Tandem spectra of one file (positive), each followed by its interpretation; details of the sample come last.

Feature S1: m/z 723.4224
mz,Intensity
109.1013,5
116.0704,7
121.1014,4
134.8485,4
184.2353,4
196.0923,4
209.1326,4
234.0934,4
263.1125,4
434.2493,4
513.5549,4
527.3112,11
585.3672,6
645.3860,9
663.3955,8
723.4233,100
The ion is C44H60NaO7+. Another ion of the same compound would help confirm this. It comes off at 508 s.

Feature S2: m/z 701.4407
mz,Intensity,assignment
81.0702,6,C6H9+
91.0543,8,C7H7+
93.0700,9,C7H9+
105.0699,16,C8H9+
107.0855,15,C8H11+
109.0651,8,C7H9O+
109.1012,100,C8H13+
119.0854,28,C9H11+
121.1009,10,C9H13+
131.0858,8,C10H11+
133.1010,21,C10H13+
135.0804,13,C9H11O+
137.0958,9,C9H13O+
143.0855,12,C11H11+
145.1013,12,C11H13+
147.0807,26,C10H11O+
149.0963,10,C10H13O+
151.1119,9,C10H15O+
155.1059,6,C9H15O2+
157.1015,17,C12H13+
159.0803,11,C11H11O+
159.1164,11,C12H15+
161.0958,8,C11H13O+
169.1013,11,C13H13+
171.1171,12,C13H15+
173.1327,10,C13H17+
179.1068,9,C11H15O2+
183.1166,7,C14H15+
185.1325,10,C14H17+
195.1177,12,C15H15+
197.1329,8,C15H17+
199.1477,9,C15H19+
207.1169,14,C16H15+
208.1250,7,
213.1270,10,C15H17O+
221.1323,9,C17H17+
Tentatively Fcoxanthin acetate, CC(=O)OC1CC(C)(C)C(=C=CC(C)=CC=CC(C)=CC=CC=C(C)C=CC=C(C)C(=O)CC23OC2(C)CC(OC(C)=O)CC3(C)C)C(C)(O)C1 or a related isomer (C44H60O7, [M+H]+). Class: Prenol lipids. Confidence 0.51. It comes off at 509 s.
Ranked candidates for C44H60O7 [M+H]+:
  Fcoxanthin acetate, CC(=O)OC1CC(C)(C)C(=C=CC(C)=CC=CC(C)=CC=CC=C(C)C=CC=C(C)C(=O)CC23OC2(C)CC(OC(C)=O)CC3(C)C)C(C)(O)C1 14%
  CC(=O)OC1CC(C)(C)C(=C=CC(C)=CC=CC(C)=CC=CC=C(C)C=CC=C(C)C(=O)CC23OC2(C)CC(O)CC3(C)C)C(C)(OC(C)=O)C1 (in silico) 4%
  something else 82%

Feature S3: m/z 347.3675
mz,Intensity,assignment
79.0546,9,C6H7+
81.0700,96,C6H9+
83.0814,5,
83.0855,33,C6H11+
95.0855,100,C7H11+
97.1012,50,C7H13+
109.1013,60,C8H13+
111.1168,19,C8H15+
123.1167,23,C9H15+
125.1330,6,C9H17+
159.8224,6,
200.8635,6,
347.3660,13,C25H47+ (precursor)
Tentative composition C25H47+. Confidence 0.72. It comes off at 516 s.

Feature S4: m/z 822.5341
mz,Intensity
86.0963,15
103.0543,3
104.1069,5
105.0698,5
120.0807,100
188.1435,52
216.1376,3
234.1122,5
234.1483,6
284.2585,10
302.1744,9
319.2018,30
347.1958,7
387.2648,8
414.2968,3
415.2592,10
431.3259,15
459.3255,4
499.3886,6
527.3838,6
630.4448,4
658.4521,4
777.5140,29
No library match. No formula scored well. Precursor loses CH3NO to 777.5140. Fragments with one fitting formula: 120.0807 C8H10N+, 105.0698 C8H9+, 104.1069 C5H14NO+, 86.0963 C5H12N+. Commonly read as 120.0807 (phenylalanine immonium), though other structures fit. It comes off at 520 s.

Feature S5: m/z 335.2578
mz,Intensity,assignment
79.0543,34,C6H7+
81.0700,66,C6H9+
83.0854,6,C6H11+
91.0542,17,C7H7+
93.0698,37,C7H9+
95.0855,71,C7H11+
105.0700,13,C8H9+
107.0857,25,C8H11+
109.1012,39,C8H13+
119.0855,10,C9H11+
121.1012,30,C9H13+
123.1164,11,C9H15+
131.0855,7,C10H11+
133.1011,11,C10H13+
135.1165,15,C10H15+
145.1011,6,C11H13+ (loss of C10H22O3)
149.1323,9,C11H17+ (loss of C10H18O3)
159.9020,5,
163.1485,6,C12H19+ (loss of C9H16O3)
261.2207,8,C18H29O+ (loss of C3H6O2)
313.0741,5,
335.2578,100,C21H35O3+ (precursor)
A weak lead: MG 18:3, C21H36O4, [M+H-H2O]+. Confidence 0.68. It comes off at 526 s.

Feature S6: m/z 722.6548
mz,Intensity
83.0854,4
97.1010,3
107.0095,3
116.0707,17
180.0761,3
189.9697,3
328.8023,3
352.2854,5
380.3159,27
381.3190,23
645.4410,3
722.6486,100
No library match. No formula scored well. Fragments with one fitting formula: 116.0707 C5H10NO2+, 97.1010 C7H13+, 83.0854 C6H11+. It comes off at 530 s.

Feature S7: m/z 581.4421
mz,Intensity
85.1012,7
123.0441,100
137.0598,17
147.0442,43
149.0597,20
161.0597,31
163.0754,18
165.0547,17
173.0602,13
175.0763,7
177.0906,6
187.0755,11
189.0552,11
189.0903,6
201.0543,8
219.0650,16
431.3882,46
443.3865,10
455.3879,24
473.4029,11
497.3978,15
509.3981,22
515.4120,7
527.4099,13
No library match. No formula scored well. Precursor loses 3 H2O to 527.4099. Fragments with one fitting formula: 85.1012 C6H13+. It comes off at 534 s.

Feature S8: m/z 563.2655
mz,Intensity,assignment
142.9387,5,
420.2309,4,
421.2374,13,
461.1931,4,
476.2206,7,C32H30NO3+ (loss of C2H5N3O)
488.2196,3,
503.1741,4,
503.2441,54,C32H31N4O2+ (loss of C2H4O2)
535.2700,100,C33H35N4O3+ (loss of CO)
563.2654,57,C34H35N4O4+ (precursor)
Tentative composition C34H35N4O4+. Class: Tetrapyrroles and derivatives. Confidence 0.82. It comes off at 541 s.
Ranked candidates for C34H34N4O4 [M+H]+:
  C=CC1=C(C)c2cc3[nH]c(cc4nc(cc5[nH]c(cc1n2)c(C)c5CCC(=O)O)C(CCOC=O)=C4C)c(C)c3C=C 20%
  something else 80%

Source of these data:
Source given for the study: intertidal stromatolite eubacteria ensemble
Acquired on: Q Exactive
Preparation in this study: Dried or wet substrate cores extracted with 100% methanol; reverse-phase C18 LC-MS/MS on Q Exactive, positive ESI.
Sample metadata: extract: methanol (100%); material: stromatolite substrate core; time: day 1; setting: Middle of pool; core depth: top; method: C18 reverse phase, positive ESI, Q Exactive
Data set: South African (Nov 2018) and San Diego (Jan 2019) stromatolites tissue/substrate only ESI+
